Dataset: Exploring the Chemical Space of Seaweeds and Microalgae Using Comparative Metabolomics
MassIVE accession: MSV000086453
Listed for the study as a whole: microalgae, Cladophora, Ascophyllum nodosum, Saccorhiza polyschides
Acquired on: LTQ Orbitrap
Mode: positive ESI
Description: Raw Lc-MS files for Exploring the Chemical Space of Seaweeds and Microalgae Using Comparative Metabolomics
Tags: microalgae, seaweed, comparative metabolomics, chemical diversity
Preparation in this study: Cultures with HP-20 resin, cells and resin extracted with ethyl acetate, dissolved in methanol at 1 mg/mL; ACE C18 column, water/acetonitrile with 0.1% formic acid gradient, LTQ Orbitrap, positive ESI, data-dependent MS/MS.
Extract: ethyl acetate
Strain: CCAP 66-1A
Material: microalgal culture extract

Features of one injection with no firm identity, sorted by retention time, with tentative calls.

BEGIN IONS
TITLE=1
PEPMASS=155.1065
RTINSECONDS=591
55.940 6
55.941 8
65.964 6
67.054 11 C5H7+ (loss of C4H8O2)
84.058 6
88.988 7
95.086 11 C7H11+ (loss of C2H4O2)
97.117 7
97.900 6
104.902 6
109.101 100 C8H13+ (loss of CH2O2)
110.101 6
111.081 11 C7H11O+ (loss of C2H4O)
115.909 7
119.085 30 C9H11+ (loss of 2 H2O)
125.979 6
128.845 6
137.096 73 C9H13O+ (loss of H2O)
END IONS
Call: Tentative composition C9H15O2+. Possibly formed in the source.

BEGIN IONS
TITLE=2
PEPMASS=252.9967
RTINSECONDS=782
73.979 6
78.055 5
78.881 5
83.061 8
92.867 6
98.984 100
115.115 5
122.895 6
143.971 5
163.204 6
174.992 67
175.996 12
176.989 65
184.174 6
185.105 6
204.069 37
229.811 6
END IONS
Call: No formula scored well. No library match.

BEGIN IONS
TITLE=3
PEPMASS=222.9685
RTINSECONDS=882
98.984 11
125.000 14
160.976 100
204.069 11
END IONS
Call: Tentative composition C4H10Cl2O4P+. Possibly formed in the source.

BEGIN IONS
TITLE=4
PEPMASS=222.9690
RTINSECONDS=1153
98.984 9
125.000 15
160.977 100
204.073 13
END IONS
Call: Composition C4H10Cl2O4P+; not identified further. Possibly formed in the source.

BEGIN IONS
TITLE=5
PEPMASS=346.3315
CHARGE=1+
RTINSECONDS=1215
284.294 100 C18H38NO+ (loss of C2H6O2)
285.298 18
328.320 10 C20H42NO2+ (loss of H2O)
END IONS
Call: Tentatively 2-[2-(2-hydroxyethoxy)ethyl-tetradecylamino]ethanol, CCCCCCCCCCCCCCN(CCO)CCOCCO or a related isomer (C20H43NO3, [M+H]+).
Candidates for C20H43NO3 [M+H]+, with the chance of each: 2-[2-(2-hydroxyethoxy)ethyl-tetradecylamino]ethanol, CCCCCCCCCCCCCCN(CCO)CCOCCO, p=64%; none of these, p=36%

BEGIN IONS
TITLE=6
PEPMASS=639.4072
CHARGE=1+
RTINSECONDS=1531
199.094 4
204.074 6
243.121 7 C10H20NaO5+
271.152 9 C12H24NaO5+
287.146 14 C12H24NaO6+
331.173 4 C14H28NaO7+
347.167 4 C14H28NaO8+
375.199 25 C16H32NaO8+
376.202 4
391.194 12 C16H32NaO9+
391.284 6 C24H39O4+
419.225 7 C18H36NaO9+
513.267 31 C24H42NaO10+
514.271 7
553.298 100 C27H46NaO10+ (loss of C6H14)
554.302 28
567.315 7 C28H48NaO10+ (loss of C5H12)
639.408 7 precursor
END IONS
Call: Tentative composition C33H60NaO10+.

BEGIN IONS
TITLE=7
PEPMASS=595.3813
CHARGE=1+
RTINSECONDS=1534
199.094 5 C8H16NaO4+
204.072 4
243.120 10 C10H20NaO5+
271.152 6 C12H24NaO5+
287.147 5 C12H24NaO6+
303.142 3
315.178 5 C14H28NaO6+
331.173 18 C14H28NaO7+
347.168 7 C14H28NaO8+
375.199 6 C16H32NaO8+
391.284 5 C24H39O4+
469.241 39 C22H38NaO9+
470.245 8
509.272 100 C25H42NaO9+ (loss of C6H14)
510.276 25
523.287 6 C26H44NaO9+ (loss of C5H12)
595.382 3 precursor
END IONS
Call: Tentative composition C31H56NaO9+.
Candidates for C31H56O9 [M+Na]+, with the chance of each: CCCCCCC(C)(C)c1ccc(OCCOCCOCCOCCOCCOCCOCCOCCO)cc1, p=5%; CCC(C)(C)CC(C)(C)c1ccc(OCCOCCOCCOCCOCCOCCOCCOCCO)cc1 (in silico), p=5%; none of these, p=90%

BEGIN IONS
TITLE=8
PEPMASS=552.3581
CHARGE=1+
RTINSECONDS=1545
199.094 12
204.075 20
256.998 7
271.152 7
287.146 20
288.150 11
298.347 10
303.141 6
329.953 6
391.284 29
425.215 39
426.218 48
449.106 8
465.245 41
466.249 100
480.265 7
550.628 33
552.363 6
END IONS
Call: Tentative composition C29H52NaO8+. The selected precursor is its M+1 isotope peak.

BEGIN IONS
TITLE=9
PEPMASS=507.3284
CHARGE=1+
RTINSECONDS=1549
127.083 11
155.068 6 C6H12NaO3+
171.063 8 C6H12NaO4+
199.095 6 C8H16NaO4+
215.089 4 C8H16NaO5+
227.126 4 C10H20NaO4+
243.121 28 C10H20NaO5+
259.116 9 C10H20NaO6+
287.147 8 C12H24NaO6+
381.189 100 C18H30NaO7+
382.192 9
421.220 93 C21H34NaO7+ (loss of C6H14)
422.224 10
435.236 7 C22H36NaO7+ (loss of C5H12)
507.330 13 precursor
END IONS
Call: Ion C27H48NaO7+, likely [M+Na]+ of C27H48O7; structure open.
Candidates for C27H48O7 [M+Na]+, with the chance of each: CCCCCCC(C)(C)c1ccc(OCCOCCOCCOCCOCCOCCO)cc1, p=19%; CCC(C)(CC(C)(C)C)c1ccc(OCCOCCOCCOCCOCCOCCO)cc1 (in silico), p=4%; CCCCCC(C)(CC)c1ccc(OCCOCCOCCOCCOCCOCCO)cc1, p=3%; CCC(C)(C)CC(C)(C)c1ccc(OCCOCCOCCOCCOCCOCCO)cc1 (in silico), p=3%; none of these, p=71%

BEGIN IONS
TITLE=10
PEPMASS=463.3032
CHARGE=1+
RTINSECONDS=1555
116.076 12
199.094 21 C8H16NaO4+
215.089 14 C8H16NaO5+
243.120 5 C10H20NaO5+
337.161 100 C16H26NaO6+
338.165 4
377.193 50 C19H30NaO6+ (loss of C6H14)
391.209 3
463.302 28 precursor
END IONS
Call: Tentatively CCCCCCC(C)(C)c1ccc(OCCOCCOCCOCCOCCO)cc1 or a related isomer (C25H44O6, [M+Na]+).
Candidates for C25H44O6 [M+Na]+, with the chance of each: CCCCCCC(C)(C)c1ccc(OCCOCCOCCOCCOCCO)cc1, p=28%; CCC(C)(CC(C)(C)C)c1ccc(OCCOCCOCCOCCOCCO)cc1 (in silico), p=4%; none of these, p=68%

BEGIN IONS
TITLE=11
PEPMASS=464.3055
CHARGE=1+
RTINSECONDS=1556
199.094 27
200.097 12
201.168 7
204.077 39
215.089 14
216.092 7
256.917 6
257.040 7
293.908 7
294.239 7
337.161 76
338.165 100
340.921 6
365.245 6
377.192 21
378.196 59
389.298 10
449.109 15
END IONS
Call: Tentative composition C25H44NaO6+. The selected precursor is its M+1 isotope peak.

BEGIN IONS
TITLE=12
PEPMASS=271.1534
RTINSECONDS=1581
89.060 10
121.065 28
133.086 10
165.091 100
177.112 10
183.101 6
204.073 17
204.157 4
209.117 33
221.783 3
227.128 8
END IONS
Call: Candidate ion formulas, none certain: C14H23O5+ (66% of fragment height). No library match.

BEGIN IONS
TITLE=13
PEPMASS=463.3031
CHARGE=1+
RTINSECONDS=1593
199.095 7 C8H16NaO4+
204.071 22
204.156 4
207.190 4
215.090 6 C8H16NaO5+
243.119 4
256.948 4
256.976 4
294.067 5
294.148 4
294.168 5
329.974 4
337.162 100 C16H26NaO6+
338.165 17
377.193 11 C19H30NaO6+ (loss of C6H14)
389.324 4
391.284 25 C24H39O4+ (loss of CH5NaO2)
449.130 8
END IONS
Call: Tentative composition C25H44NaO6+.

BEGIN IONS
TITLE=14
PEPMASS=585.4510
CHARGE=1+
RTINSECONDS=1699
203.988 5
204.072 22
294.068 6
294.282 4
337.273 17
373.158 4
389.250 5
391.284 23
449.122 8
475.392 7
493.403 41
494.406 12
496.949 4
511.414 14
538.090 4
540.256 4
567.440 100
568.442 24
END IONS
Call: Precursor loses H2O to 567.440. Candidate ion formulas, none certain: C37H61O5+ (50% of fragment height). Under C37H61O5+: main product ions: 567.440 C37H59O4+, 511.414 C34H55O3+, 493.403 C34H53O2+, 475.392 C34H51O+, 391.284 C24H39O4+, 337.273 C21H37O3+. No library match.

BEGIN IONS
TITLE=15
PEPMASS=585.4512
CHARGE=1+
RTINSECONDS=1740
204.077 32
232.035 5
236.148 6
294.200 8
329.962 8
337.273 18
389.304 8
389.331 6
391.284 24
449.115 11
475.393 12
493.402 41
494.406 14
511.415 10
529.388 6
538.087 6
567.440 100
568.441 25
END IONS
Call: Ion C37H61O5+, likely [M+H]+ of C37H60O5; structure open.

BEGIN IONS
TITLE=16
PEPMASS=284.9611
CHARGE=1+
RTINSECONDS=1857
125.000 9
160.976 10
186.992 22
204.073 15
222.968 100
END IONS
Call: Tentatively Tris(2-chloroethyl) phosphate, O=P(OCCCl)(OCCCl)OCCCl or a related isomer (C6H12Cl3O4P, [M+H]+).
Candidates for C6H12Cl3O4P [M+H]+, with the chance of each: Tris(2-chloroethyl) phosphate, O=P(OCCCl)(OCCCl)OCCCl, p=42%; none of these, p=58%

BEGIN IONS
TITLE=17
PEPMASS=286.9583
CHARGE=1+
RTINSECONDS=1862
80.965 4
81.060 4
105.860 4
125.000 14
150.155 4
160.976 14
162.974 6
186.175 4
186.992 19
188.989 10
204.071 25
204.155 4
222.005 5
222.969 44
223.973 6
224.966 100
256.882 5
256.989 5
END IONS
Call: Likely inorganic or metal-containing ion.

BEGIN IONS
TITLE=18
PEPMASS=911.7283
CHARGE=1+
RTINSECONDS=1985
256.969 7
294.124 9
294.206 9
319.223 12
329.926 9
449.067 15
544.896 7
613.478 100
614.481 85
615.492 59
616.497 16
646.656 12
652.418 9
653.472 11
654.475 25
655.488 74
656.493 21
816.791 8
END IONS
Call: Tentative composition C55H100NaO8+.

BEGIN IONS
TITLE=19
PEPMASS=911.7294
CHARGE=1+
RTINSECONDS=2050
257.002 10
294.069 9
319.225 16 C18H32NaO3+
389.313 9
449.077 12
472.899 11
543.179 7
613.481 100
614.485 95
615.495 62 C37H68NaO5+
616.499 18
646.661 10
653.474 11 C39H66NaO6+
654.480 29
655.491 72 C39H68NaO6+
656.494 25
805.074 8
855.786 7
END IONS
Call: Tentative composition C55H100NaO8+.

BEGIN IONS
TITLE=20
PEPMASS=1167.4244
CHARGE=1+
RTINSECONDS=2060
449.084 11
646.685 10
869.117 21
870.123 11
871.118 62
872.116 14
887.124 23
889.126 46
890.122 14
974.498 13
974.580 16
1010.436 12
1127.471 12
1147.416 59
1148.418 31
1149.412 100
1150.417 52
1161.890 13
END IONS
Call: Precursor loses H2O to 1149.412, HF to 1147.416. No formula scored well. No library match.

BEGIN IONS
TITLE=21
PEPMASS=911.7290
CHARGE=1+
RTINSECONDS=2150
280.705 7
294.157 7
319.224 10 C18H32NaO3+
389.311 9
449.093 7
472.931 8
506.029 7
613.479 92 C37H66NaO5+
614.483 100
615.495 69 C37H68NaO5+
616.500 14
628.528 8
646.729 7
653.470 13
654.477 33
655.489 76 C39H68NaO6+
656.494 22
805.085 10
END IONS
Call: Tentative composition C55H100NaO8+.

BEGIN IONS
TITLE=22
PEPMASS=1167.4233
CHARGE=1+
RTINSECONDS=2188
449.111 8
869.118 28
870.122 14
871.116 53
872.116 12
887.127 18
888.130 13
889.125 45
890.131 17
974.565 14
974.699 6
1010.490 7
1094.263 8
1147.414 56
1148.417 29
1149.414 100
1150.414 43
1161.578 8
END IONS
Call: Precursor loses H2O to 1149.414, HF to 1147.414. No formula scored well. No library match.

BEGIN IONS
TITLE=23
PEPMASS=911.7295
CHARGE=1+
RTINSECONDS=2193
256.943 6
294.238 7
319.224 10 C18H32NaO3+
389.332 8
449.126 10
472.917 6
613.481 100
614.484 100
615.495 71 C37H68NaO5+
616.498 18
628.538 7
646.744 8
653.478 12
654.479 32
655.491 85 C39H68NaO6+
656.493 26
805.090 6
906.696 7
END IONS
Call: Tentative composition C55H100NaO8+.

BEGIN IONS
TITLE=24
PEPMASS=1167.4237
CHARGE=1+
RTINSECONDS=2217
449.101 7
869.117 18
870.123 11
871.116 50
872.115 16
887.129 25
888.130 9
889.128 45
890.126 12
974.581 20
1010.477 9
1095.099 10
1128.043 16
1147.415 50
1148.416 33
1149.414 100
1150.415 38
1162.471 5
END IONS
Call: Precursor loses H2O to 1149.414, HF to 1147.415. No formula scored well. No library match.
